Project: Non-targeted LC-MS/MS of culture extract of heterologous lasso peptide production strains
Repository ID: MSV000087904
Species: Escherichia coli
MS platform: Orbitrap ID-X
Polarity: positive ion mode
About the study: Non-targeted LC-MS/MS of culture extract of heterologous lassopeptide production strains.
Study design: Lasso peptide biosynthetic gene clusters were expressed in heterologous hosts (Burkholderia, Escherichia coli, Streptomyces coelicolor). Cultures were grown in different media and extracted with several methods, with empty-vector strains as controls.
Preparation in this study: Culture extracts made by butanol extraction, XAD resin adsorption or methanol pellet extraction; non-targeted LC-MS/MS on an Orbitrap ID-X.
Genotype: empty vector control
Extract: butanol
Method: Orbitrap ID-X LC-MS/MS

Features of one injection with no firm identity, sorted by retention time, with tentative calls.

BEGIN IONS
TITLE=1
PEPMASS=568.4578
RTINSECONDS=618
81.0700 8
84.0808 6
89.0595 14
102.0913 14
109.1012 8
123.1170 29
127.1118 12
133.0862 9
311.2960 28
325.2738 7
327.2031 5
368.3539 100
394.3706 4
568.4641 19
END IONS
Ion C33H62NO6+, likely [M+H]+ of C33H61NO6; structure open.

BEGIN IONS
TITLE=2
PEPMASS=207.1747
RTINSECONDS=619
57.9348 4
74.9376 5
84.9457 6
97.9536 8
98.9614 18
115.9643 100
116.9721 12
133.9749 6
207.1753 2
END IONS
Ion formula probably C14H23O+. The call may need more than this one scan. Much of the strong signal is not assigned to this ion.

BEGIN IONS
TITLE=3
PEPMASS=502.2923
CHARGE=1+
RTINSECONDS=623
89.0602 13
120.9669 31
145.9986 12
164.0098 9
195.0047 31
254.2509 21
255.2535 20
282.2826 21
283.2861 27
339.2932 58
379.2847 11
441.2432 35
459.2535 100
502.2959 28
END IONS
Composition C23H46NNaO7P+; not identified further. Another ion of the same compound would help confirm this.

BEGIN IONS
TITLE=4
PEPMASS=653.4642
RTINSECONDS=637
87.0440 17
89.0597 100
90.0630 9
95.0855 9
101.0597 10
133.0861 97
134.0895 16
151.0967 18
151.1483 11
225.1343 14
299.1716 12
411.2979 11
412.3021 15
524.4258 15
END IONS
Ion formula probably C37H65O9+.
Annotated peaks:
  151.1483: C11H19+
  151.0967: C6H15O4+
  101.0597: C5H9O2+
  95.0855: C7H11+
  87.0440: C4H7O2+

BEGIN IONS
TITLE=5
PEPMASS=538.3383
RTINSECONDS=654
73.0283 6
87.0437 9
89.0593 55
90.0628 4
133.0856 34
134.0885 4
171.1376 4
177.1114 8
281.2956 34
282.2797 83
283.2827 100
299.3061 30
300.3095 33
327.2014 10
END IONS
Ion formula probably C29H48NO8+. Another ion of the same compound would help confirm this.

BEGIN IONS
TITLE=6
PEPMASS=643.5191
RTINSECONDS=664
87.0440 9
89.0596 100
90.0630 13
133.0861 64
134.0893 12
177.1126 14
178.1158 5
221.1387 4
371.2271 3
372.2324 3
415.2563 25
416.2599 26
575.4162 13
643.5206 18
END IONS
Ion C33H72NO10+, likely [M+NH4]+ of C33H68O10; structure open. The selected precursor is its M+1 isotope peak.

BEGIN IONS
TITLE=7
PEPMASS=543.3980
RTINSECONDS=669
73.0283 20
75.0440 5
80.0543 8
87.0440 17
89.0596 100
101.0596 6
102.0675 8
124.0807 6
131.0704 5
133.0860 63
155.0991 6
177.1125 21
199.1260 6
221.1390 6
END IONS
By mass alone: 133.0860 C6H13O3+, 101.0596 C5H9O2+, 89.0596 C4H9O2+, 87.0440 C4H7O2+, 75.0440 C3H7O2+, 73.0283 C3H5O2+. Often a marker: 133.0860 (polyethylene glycol unit), 89.0596 (polyethylene glycol unit); isomers are possible.

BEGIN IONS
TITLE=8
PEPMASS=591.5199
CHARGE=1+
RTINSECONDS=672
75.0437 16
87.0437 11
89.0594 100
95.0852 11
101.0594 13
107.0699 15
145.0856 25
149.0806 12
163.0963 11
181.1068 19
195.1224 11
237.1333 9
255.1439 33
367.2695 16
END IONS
Ion formula probably C34H71O7+. Another ion of the same compound would help confirm this.
Annotated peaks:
  367.2695: C18H39O7+
  255.1439: C10H23O7+
  237.1333: C10H21O6+
  195.1224: C8H19O5+
  181.1068: C7H17O5+
  163.0963: C7H15O4+
  149.0806: C6H13O4+
  145.0856: C7H13O3+
  107.0699: C4H11O3+
  101.0594: C5H9O2+
  95.0852: C7H11+
  87.0437: C4H7O2+
  75.0437: C3H7O2+

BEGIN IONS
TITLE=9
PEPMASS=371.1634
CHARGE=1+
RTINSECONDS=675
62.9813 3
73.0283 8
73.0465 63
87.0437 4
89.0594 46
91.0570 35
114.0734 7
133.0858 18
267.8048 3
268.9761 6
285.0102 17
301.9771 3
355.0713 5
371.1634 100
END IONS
Likely magnesium adduct ion: MgC10H27N4O9+.

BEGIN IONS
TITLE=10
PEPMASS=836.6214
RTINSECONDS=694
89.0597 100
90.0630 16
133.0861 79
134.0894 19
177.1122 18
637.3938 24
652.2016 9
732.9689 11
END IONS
Ion formula probably C41H88NO15+. The selected precursor is its M+2 isotope peak.

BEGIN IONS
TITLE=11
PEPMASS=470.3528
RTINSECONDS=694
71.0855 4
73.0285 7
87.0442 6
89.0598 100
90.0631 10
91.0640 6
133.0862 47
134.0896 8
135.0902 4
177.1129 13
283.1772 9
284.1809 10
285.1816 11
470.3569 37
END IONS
By mass alone: 133.0862 C6H13O3+, 89.0598 C4H9O2+, 87.0442 C4H7O2+, 73.0285 C3H5O2+. Often a marker: 133.0862 (polyethylene glycol unit), 89.0598 (polyethylene glycol unit); isomers are possible.

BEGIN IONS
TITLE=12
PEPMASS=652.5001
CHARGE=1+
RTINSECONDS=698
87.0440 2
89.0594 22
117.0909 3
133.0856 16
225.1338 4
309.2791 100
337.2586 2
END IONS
[M+NH4]+ of C34H66O10; a weak lead is CCCCCCCCC=CCCCCCCCC(=O)OCCOCCOCCOCCOCCOCCOCCOCCO or something close to it. Likely class: Fatty Acyls.
Annotated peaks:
  309.2791: C20H37O2+
  225.1338: C9H21O6+
Chance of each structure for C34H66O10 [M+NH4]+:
  CCCCCCCCC=CCCCCCCCC(=O)OCCOCCOCCOCCOCCOCCOCCOCCO (57%)
  other (43%)

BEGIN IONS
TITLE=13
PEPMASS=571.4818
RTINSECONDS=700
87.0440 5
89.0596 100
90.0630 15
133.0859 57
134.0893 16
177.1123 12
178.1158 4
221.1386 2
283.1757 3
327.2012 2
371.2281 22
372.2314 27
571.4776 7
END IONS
By mass alone: 133.0859 C6H13O3+, 89.0596 C4H9O2+. Often a marker: 133.0859 (polyethylene glycol unit), 89.0596 (polyethylene glycol unit); isomers are possible.

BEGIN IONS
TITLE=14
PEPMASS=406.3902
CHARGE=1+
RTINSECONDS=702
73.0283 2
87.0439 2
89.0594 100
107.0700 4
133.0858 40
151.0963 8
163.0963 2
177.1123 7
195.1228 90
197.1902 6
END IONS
By mass alone: 151.0963 C6H15O4+, 133.0858 C6H13O3+, 89.0594 C4H9O2+. Often a marker: 133.0858 (polyethylene glycol unit), 89.0594 (polyethylene glycol unit); isomers are possible.

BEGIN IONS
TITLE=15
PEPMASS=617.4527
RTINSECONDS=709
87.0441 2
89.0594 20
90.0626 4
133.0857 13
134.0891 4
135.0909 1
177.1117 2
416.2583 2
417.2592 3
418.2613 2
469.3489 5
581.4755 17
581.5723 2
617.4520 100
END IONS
Neutral losses: HCl to 581.4755. By mass alone: 133.0857 C6H13O3+, 89.0594 C4H9O2+, 87.0441 C4H7O2+. Often a marker: 133.0857 (polyethylene glycol unit), 89.0594 (polyethylene glycol unit); isomers are possible.

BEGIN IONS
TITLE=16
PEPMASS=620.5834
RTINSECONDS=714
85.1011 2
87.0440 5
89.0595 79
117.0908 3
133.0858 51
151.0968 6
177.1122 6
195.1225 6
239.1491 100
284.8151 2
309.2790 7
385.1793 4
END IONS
By mass alone: 151.0968 C6H15O4+, 133.0858 C6H13O3+, 89.0595 C4H9O2+, 87.0440 C4H7O2+. Often a marker: 133.0858 (polyethylene glycol unit), 89.0595 (polyethylene glycol unit); isomers are possible.

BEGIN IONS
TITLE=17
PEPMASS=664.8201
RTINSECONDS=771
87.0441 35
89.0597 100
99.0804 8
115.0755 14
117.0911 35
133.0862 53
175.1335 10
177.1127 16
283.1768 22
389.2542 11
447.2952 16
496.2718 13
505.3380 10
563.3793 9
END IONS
By mass alone: 133.0862 C6H13O3+, 117.0911 C6H13O2+, 115.0755 C6H11O2+, 99.0804 C6H11O+, 89.0597 C4H9O2+, 87.0441 C4H7O2+. Often a marker: 133.0862 (polyethylene glycol unit), 89.0597 (polyethylene glycol unit); isomers are possible.

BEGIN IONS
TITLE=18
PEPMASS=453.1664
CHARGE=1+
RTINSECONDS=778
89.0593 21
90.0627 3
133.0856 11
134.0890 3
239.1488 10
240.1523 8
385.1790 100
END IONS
By mass alone: 133.0856 C6H13O3+, 89.0593 C4H9O2+. Often a marker: 89.0593 (polyethylene glycol unit); isomers are possible.

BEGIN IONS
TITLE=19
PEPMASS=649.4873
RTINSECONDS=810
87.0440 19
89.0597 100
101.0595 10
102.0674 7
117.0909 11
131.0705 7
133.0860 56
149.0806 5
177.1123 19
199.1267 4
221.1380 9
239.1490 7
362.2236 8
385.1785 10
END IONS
By mass alone: 133.0860 C6H13O3+, 131.0705 C6H11O3+, 117.0909 C6H13O2+, 101.0595 C5H9O2+, 89.0597 C4H9O2+, 87.0440 C4H7O2+. Often a marker: 133.0860 (polyethylene glycol unit), 89.0597 (polyethylene glycol unit); isomers are possible.
